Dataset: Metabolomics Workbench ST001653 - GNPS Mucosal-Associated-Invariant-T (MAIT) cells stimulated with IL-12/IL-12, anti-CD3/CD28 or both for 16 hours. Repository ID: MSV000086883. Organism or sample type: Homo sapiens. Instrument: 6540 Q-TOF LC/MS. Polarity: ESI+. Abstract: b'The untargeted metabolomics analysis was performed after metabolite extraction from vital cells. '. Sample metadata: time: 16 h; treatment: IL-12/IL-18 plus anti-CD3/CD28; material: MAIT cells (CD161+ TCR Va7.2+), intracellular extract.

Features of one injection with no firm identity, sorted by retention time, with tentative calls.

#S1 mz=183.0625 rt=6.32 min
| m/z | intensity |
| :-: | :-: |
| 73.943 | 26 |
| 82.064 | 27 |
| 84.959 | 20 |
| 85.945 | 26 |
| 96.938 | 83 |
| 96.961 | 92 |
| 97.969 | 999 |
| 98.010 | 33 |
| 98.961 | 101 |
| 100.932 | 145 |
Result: Likely inorganic or metal-containing ion. Confidence 0.80.

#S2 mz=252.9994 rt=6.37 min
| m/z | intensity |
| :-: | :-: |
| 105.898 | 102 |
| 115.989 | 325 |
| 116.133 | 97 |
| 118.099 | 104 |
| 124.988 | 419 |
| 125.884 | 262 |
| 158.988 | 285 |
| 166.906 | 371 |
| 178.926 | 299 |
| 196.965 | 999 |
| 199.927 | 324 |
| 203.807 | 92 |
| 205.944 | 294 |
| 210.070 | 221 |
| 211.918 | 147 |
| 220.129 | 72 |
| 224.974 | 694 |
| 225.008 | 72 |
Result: Likely inorganic or metal-containing ion. Confidence 0.65.

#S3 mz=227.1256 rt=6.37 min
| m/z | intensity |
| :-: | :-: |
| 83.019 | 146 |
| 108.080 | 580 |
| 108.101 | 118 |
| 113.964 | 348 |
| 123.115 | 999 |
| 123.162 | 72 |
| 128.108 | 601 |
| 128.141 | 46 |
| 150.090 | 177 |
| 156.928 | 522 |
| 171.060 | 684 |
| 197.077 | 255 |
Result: Small ions: 108.080 C7H10N+. Formula: undetermined. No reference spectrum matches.
